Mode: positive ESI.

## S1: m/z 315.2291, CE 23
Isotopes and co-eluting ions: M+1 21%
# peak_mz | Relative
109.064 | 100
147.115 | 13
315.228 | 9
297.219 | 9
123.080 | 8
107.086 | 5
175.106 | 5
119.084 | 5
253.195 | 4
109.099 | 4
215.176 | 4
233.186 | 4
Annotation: Tentatively progesterone, CC(=O)C1CCC2C3CCC4=CC(=O)CCC4(C)C3CCC12C (C21H30O2, [M+H]+). Class: Steroids and steroid derivatives. Retention time: 9.7 min.
Ranked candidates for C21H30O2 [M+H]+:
- progesterone, CC(=O)C1CCC2C3CCC4=CC(=O)CCC4(C)C3CCC12C: 57%
- C=C1CCC(O)CC1=CC=C1CCCC2(C)C(C(C)=O)CCC12: 8%
- CC(=O)C1CCC2C1CCC1(C)C2CCC2=CC(=O)CCC21C: 7%
- CC(C)C12CCC3C(CCC4=CC(=O)CCC43C)C1CCC2=O: 4%
- something else: 24%
Assigned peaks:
- 315.228 = C21H31O2+ precursor
- 297.219 = C21H29O+ loss of H2O
- 233.186 = C16H25O+ loss of C5H6O
- 215.176 = C16H23+
- 147.115 = C11H15+
- 123.080 = C8H11O+
- 119.084 = C9H11+
- 109.099 = C8H13+
- 109.064 = C7H9O+

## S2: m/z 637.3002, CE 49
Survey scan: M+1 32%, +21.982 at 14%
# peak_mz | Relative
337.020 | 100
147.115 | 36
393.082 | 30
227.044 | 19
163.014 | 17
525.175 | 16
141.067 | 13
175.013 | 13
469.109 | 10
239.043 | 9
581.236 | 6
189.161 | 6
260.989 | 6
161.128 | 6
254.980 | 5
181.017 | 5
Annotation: Best ion formula, uncertain: C33H51O8P2+. Retention time: 9.7 min.
Ranked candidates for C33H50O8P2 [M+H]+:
- CC(C)(C)c1ccc(OP2(=O)OCC3(CO2)COP(=O)(Oc2ccc(C(C)(C)C)cc2C(C)(C)C)OC3)c(C(C)(C)C)c1: 26%
- CC(C)(C)c1cccc(C(C)(C)C)c1OP1(=O)OCC2(CO1)COP(=O)(Oc1c(C(C)(C)C)cccc1C(C)(C)C)OC2 (in silico): 7%
- something else: 67%
Assigned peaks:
- 581.236 = C29H43O8P2+ loss of C4H8
- 525.175 = C25H35O8P2+
- 469.109 = C21H27O8P2+
- 393.082 = C15H23O8P2+
- 260.989 = C5H11O8P2+
- 227.044 = C10H12O4P+
- 189.161 = C14H21+
- 175.013 = C6H8O4P+
- 163.014 = C5H8O4P+
- 147.115 = C11H15+

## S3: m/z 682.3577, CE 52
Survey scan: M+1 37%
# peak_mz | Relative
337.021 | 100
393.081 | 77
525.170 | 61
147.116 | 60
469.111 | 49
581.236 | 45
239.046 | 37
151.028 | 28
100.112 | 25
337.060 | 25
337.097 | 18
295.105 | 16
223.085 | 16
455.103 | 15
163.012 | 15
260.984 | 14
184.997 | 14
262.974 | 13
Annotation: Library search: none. No confident formula. Small ions: 147.116 C11H15+, 100.112 C6H14N+. Retention time: 9.8 min.

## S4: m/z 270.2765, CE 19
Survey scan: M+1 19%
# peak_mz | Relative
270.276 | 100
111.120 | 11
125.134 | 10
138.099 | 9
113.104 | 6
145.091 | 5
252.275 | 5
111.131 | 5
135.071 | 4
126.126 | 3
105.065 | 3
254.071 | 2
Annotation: Best ion formula, uncertain: C17H36NO+. This scan alone may not settle the call. Retention time: 9.8 min.

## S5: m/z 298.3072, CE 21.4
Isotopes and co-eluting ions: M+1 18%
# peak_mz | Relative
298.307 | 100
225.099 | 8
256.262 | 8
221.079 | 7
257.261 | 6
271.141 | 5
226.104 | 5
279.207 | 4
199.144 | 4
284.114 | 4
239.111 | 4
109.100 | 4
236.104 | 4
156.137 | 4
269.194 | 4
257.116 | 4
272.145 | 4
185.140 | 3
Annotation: Best ion formula, uncertain: C19H40NO+. Retention time: 9.8 min.

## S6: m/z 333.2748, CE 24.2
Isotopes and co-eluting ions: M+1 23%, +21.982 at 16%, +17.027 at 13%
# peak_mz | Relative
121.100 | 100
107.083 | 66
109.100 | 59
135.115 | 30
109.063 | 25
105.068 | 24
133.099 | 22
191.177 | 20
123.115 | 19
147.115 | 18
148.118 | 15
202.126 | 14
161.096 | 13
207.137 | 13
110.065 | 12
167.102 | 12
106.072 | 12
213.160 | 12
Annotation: Tentatively the lipid FA 22:4 (C22H36O2, [M+H]+). Retention time: 9.8 min.
Assigned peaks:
- 191.177 = C14H23+
- 147.115 = C11H15+
- 135.115 = C10H15+
- 133.099 = C10H13+
- 123.115 = C9H15+
- 121.100 = C9H13+
- 109.100 = C8H13+
- 109.063 = C7H9O+
- 107.083 = C8H11+
- 105.068 = C8H9+

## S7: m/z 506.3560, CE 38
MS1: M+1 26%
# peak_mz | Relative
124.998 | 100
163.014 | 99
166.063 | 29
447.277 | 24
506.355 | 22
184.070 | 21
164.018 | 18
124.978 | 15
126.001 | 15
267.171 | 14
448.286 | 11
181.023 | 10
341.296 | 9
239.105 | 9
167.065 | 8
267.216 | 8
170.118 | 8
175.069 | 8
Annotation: Likely formula C26H52NO6P ([M+H]+, ion C26H53NO6P+). Retention time: 9.9 min.
Assigned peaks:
- 506.355 = C26H53NO6P+ precursor
- 267.171 = C19H23O+
- 181.023 = C5H10O5P+
- 166.063 = C12H8N+
- 163.014 = C5H8O4P+
- 124.998 = C2H6O4P+

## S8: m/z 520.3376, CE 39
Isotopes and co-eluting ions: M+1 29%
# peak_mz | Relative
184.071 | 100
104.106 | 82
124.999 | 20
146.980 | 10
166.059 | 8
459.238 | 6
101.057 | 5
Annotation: Likely formula C26H50NO7P ([M+H]+, ion C26H51NO7P+). Retention time: 9.9 min.
Assigned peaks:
- 184.071 = C5H15NO4P+
- 124.999 = C2H6O4P+
- 104.106 = C5H14NO+

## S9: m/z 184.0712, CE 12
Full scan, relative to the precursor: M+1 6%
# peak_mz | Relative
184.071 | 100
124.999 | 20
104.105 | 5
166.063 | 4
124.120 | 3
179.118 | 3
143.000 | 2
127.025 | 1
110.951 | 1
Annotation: Composition C5H15NO4P+; not identified further. This scan alone may not settle the call. Retention time: 9.9 min.
Assigned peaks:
- 184.071 = C5H15NO4P+ precursor
- 124.999 = C2H6O4P+ loss of C3H9N
- 104.105 = C5H14NO+ loss of HPO3

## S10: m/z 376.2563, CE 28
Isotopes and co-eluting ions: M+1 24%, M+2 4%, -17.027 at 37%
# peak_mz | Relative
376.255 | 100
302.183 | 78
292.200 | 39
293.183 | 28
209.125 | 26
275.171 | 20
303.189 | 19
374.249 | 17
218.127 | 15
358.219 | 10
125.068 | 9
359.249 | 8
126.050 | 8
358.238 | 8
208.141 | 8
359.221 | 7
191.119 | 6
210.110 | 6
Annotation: Likely formula C21H33N3O3 ([M+H]+, ion C21H34N3O3+). Class: Benzene and substituted derivatives. Retention time: 9.9 min.
Ranked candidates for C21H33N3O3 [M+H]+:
- CC(C)(C)C(=O)Nc1cc(NC(=O)C(C)(C)C)cc(NC(=O)C(C)(C)C)c1: 61%
- something else: 39%
Assigned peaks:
- 376.255 = C21H34N3O3+ precursor
- 302.183 = C17H24N3O2+ loss of C4H10O
- 293.183 = C16H25N2O3+ loss of C5H9N
- 292.200 = C16H26N3O2+ loss of C5H8O
- 275.171 = C16H23N2O2+
- 218.127 = C12H16N3O+
- 210.110 = C11H16NO3+
- 209.125 = C11H17N2O2+
- 208.141 = C11H18N3O+

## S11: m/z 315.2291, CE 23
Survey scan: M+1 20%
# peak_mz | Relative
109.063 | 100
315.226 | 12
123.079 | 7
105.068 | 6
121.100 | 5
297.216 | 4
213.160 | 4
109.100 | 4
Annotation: Tentatively progesterone, CC(=O)C1CCC2C3CCC4=CC(=O)CCC4(C)C3CCC12C (C21H30O2, [M+H]+). Retention time: 9.9 min.
Ranked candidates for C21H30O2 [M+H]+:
- progesterone, CC(=O)C1CCC2C3CCC4=CC(=O)CCC4(C)C3CCC12C: 57%
- C=C1CCC(O)CC1=CC=C1CCCC2(C)C(C(C)=O)CCC12: 8%
- CC(=O)C1CCC2C1CCC1(C)C2CCC2=CC(=O)CCC21C: 7%
- CC(C)C12CCC3C(CCC4=CC(=O)CCC43C)C1CCC2=O: 4%
- something else: 24%
Assigned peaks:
- 315.226 = C21H31O2+ precursor
- 297.216 = C21H29O+ loss of H2O
- 213.160 = C16H21+
- 123.079 = C8H11O+
- 121.100 = C9H13+
- 109.100 = C8H13+
- 109.063 = C7H9O+
- 105.068 = C8H9+

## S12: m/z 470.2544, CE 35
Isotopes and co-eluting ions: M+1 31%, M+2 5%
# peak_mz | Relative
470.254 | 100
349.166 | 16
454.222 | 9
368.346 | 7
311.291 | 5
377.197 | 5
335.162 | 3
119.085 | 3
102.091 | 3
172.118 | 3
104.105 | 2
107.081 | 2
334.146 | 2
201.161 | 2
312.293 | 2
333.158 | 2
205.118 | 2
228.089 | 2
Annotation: Best ion formula, uncertain: C33H32N3+. Retention time: 9.9 min.
Ranked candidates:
- victoria blue B, CN(C)c1ccc(C(=C2C=CC(=Nc3ccccc3)c3ccccc32)c2ccc(N(C)C)cc2)cc1 as [M+H]+: 29%
- victoria blue B, CN(C)c1ccc(C(=C2C=CC(=[N+](C)C)C=C2)c2ccc(Nc3ccccc3)c3ccccc23)cc1 as [M]+: 15%
- CN(C)c1ccc(C(O)(c2ccc(N(C)C)cc2)c2ccc(Nc3ccccc3)c3ccccc23)cc1 as [M+H-H2O]+: 10%
- something else: 46%
Assigned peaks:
- 470.254 = C33H32N3+ precursor
- 454.222 = C32H28N3+ loss of CH4
- 377.197 = C27H25N2+ loss of C6H7N
- 349.166 = C25H21N2+
- 335.162 = C25H21N+•
- 333.158 = C26H21+
- 201.161 = C15H21+
- 119.085 = C9H11+

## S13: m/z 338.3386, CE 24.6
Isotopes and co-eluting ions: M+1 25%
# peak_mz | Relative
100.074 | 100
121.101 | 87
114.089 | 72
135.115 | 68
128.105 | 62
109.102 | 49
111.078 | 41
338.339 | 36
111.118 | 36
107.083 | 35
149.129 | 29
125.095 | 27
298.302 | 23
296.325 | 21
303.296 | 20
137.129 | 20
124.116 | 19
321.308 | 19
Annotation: Composition C22H44NO+; not identified further. This scan alone may not settle the call. Retention time: 9.9 min.

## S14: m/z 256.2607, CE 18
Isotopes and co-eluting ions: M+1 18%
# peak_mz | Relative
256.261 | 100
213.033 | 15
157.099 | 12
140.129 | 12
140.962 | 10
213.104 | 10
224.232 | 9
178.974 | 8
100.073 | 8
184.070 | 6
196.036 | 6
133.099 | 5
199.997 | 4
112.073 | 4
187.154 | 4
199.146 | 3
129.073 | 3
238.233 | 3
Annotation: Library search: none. No confident formula. Retention time: 10.0 min.

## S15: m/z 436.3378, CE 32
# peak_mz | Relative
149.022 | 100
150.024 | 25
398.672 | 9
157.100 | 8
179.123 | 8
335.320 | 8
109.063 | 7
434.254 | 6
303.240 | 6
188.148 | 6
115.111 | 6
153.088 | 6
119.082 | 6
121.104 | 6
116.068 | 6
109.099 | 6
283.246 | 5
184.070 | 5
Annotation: Best ion formula, uncertain: C26H46NO4+. Retention time: 10.0 min.
Assigned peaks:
- 157.100 = C12H13+
- 149.022 = C8H5O3+
- 109.099 = C8H13+
- 109.063 = C7H9O+

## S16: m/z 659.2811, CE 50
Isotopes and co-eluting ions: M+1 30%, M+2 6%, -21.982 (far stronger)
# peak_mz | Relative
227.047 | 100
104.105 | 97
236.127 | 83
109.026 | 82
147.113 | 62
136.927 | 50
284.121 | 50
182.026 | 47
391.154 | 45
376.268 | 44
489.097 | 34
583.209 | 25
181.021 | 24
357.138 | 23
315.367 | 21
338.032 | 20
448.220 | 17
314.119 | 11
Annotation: Best ion formula, uncertain: C33H50NaO8P2+. Another ion of the same compound would help confirm this. Retention time: 10.0 min.
Assigned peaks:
- 391.154 = C21H29O3P2+
- 181.021 = C3H11NaO5P+
- 109.026 = C6H5O2+

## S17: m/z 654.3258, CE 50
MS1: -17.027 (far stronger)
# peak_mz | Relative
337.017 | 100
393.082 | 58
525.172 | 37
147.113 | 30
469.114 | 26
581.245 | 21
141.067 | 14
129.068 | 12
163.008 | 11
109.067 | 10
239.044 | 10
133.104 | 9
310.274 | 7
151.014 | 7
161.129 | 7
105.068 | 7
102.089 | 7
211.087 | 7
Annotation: Best ion formula, uncertain: C33H54NO8P2+. Retention time: 10.0 min.

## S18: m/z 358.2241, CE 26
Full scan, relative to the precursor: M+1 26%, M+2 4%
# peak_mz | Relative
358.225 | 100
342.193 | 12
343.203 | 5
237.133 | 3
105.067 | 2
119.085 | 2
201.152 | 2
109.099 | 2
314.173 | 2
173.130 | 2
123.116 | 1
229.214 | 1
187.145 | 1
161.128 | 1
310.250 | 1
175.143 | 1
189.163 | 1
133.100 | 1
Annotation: Best ion formula, uncertain: C24H28N3+. Retention time: 10.0 min.
Ranked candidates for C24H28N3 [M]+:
- CNc1ccc(C(=C2C=CC(=[N+](C)C)C=C2)c2ccc(N(C)C)cc2)cc1: 44%
- something else: 56%
Assigned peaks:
- 358.225 = C24H28N3+ precursor
- 342.193 = C23H24N3+ loss of CH4
- 314.173 = C22H22N2+•
- 187.145 = C14H19+
- 173.130 = C13H17+
- 133.100 = C10H13+
- 123.116 = C9H15+
- 119.085 = C9H11+

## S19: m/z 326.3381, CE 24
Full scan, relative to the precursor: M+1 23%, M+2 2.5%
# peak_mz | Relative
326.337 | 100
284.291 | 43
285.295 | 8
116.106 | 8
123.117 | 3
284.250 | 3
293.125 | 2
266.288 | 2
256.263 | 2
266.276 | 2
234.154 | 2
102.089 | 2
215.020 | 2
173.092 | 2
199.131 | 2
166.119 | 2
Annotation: Likely formula C21H43NO ([M+H]+, ion C21H44NO+). Retention time: 10.0 min.
Ranked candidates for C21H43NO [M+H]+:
- N-propyloctadecanamide, CCCCCCCCCCCCCCCCCC(=O)NCCC: 18%
- N-propan-2-yloctadecanamide, CCCCCCCCCCCCCCCCCC(=O)NC(C)C: 3%
- something else: 79%
Assigned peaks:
- 326.337 = C21H44NO+ precursor
- 284.291 = C18H38NO+ loss of C3H6
- 116.106 = C6H14NO+
- 102.089 = C5H12NO+

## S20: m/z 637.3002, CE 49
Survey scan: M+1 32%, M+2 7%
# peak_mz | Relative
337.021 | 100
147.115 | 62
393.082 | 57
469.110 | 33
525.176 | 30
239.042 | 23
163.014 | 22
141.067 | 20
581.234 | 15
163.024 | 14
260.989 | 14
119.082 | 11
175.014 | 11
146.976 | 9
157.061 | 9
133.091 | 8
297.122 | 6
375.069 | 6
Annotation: Best ion formula, uncertain: C33H51O8P2+. Retention time: 10.1 min.
Ranked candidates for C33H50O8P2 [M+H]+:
- CC(C)(C)c1ccc(OP2(=O)OCC3(CO2)COP(=O)(Oc2ccc(C(C)(C)C)cc2C(C)(C)C)OC3)c(C(C)(C)C)c1: 26%
- CC(C)(C)c1cccc(C(C)(C)C)c1OP1(=O)OCC2(CO1)COP(=O)(Oc1c(C(C)(C)C)cccc1C(C)(C)C)OC2 (in silico): 7%
- something else: 67%
Assigned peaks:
- 581.234 = C29H43O8P2+ loss of C4H8
- 525.176 = C25H35O8P2+
- 469.110 = C21H27O8P2+
- 393.082 = C15H23O8P2+
- 260.989 = C5H11O8P2+
- 239.042 = C4H17O7P2+
- 175.014 = C6H8O4P+
- 163.014 = C5H8O4P+
- 157.061 = C4H14O4P+
- 147.115 = C11H15+
- 141.067 = C4H14O3P+

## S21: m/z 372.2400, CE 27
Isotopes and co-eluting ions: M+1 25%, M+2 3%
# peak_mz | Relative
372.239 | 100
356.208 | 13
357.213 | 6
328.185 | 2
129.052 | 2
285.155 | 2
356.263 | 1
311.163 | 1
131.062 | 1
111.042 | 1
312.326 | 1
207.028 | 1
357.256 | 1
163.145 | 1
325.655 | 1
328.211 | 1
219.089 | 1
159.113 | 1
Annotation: Composition C25H30N3+; not identified further. This scan alone may not settle the call. Retention time: 10.1 min.
Assigned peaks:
- 372.239 = C25H30N3+ precursor
- 356.208 = C24H26N3+ loss of CH4
- 219.089 = C15H11N2+
- 163.145 = C12H19+

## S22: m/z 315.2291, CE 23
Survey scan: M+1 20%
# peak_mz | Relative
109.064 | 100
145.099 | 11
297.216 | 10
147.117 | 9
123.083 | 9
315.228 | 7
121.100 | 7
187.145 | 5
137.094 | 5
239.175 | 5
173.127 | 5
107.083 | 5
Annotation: Tentatively progesterone, CC(=O)C1CCC2C3CCC4=CC(=O)CCC4(C)C3CCC12C (C21H30O2, [M+H]+). Retention time: 10.1 min.
Ranked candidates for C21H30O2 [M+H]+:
- progesterone, CC(=O)C1CCC2C3CCC4=CC(=O)CCC4(C)C3CCC12C: 58%
- C=C1CCC(O)CC1=CC=C1CCCC2(C)C(C(C)=O)CCC12: 8%
- CC(=O)C1CCC2C1CCC1(C)C2CCC2=CC(=O)CCC21C: 7%
- CC(C)C12CCC3C(CCC4=CC(=O)CCC43C)C1CCC2=O: 4%
- something else: 23%
Assigned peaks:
- 315.228 = C21H31O2+ precursor
- 297.216 = C21H29O+ loss of H2O
- 187.145 = C14H19+
- 145.099 = C11H13+
- 137.094 = C9H13O+
- 121.100 = C9H13+
- 109.064 = C7H9O+

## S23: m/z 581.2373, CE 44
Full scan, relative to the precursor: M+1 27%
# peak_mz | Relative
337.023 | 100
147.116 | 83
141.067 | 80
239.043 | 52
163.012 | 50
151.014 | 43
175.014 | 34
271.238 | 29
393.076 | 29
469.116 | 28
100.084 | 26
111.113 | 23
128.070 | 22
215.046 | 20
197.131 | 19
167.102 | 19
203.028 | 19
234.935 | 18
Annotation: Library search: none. No confident formula. Small ions: 147.116 C11H15+, 141.067 C11H9+, 128.070 C6H10NO2+. Retention time: 10.1 min.

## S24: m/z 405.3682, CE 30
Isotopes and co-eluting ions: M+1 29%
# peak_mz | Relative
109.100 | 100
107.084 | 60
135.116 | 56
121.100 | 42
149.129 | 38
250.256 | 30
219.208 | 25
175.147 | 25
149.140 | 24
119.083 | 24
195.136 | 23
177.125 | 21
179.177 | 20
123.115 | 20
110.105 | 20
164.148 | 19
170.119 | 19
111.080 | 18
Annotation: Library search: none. Tentative formulas, best first: C27H49O2+ (64% of fragment height). Assuming C27H49O2+: peaks explained: 219.208 C16H27+, 195.136 C12H19O2+, 179.177 C13H23+, 177.125 C12H17O+, 175.147 C13H19+, 135.116 C10H15+, 123.115 C9H15+, 121.100 C9H13+, 111.080 C7H11O+, 109.100 C8H13+, 107.084 C8H11+. Retention time: 10.1 min.

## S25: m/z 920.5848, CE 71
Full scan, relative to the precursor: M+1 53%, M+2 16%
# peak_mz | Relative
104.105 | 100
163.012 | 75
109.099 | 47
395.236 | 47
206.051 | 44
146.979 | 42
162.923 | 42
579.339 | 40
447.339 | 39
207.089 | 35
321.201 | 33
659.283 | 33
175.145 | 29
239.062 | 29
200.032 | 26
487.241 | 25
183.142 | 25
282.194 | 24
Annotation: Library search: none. No confident formula. Small ions: 109.099 C8H13+, 104.105 C5H14NO+. Often a marker: 104.105 (choline); isomers are possible. Retention time: 10.1 min.

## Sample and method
Organism or sample type: Homo sapiens
Mass spectrometer: Agilent 6550 QTOF
Material: follicular fluid
Method: RPLC positive mode
This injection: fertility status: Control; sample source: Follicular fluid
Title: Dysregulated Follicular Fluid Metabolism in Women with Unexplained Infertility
